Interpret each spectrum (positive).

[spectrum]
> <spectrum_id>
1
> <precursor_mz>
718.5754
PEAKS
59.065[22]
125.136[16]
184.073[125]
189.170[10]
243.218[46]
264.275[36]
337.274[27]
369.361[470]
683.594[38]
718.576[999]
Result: Tentatively the lipid PC O-32:1 (C40H80NO7P, [M+H]+). Retention 544 s.
Annotated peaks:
184.073 C5H15NO4P+
337.274 C21H37O3+
718.576 C40H81NO7P+ (precursor)

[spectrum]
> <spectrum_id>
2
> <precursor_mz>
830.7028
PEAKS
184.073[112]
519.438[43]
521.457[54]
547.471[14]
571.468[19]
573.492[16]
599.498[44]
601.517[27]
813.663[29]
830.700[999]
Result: Tentatively the lipid PC O-40:1 (C48H96NO7P, [M+H]+). Retention 552 s.
Annotated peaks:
184.073 C5H15NO4P+
521.457 C33H61O4+
830.700 C48H97NO7P+ (precursor)

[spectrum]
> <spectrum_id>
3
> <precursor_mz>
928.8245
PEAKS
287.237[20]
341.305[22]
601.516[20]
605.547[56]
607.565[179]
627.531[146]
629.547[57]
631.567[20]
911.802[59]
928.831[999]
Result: Composition C59H110NO6+; not identified further. Retention 650 s.

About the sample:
Source: Homo sapiens
Study design: Serum from breast cancer patients was profiled by untargeted metabolomics and lipidomics before and after 3 months of aromatase inhibitor therapy. Half of the patients stopped treatment within 6 months because of arthralgia; the other half stayed on therapy for at least 24 months without significant arthralgia. The aim is to find the effects of therapy and profile changes linked to symptoms.
Method: positive mode
Time: baseline
Material: serum
Clinical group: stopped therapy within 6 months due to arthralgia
Treatment: before aromatase inhibitor therapy
Title: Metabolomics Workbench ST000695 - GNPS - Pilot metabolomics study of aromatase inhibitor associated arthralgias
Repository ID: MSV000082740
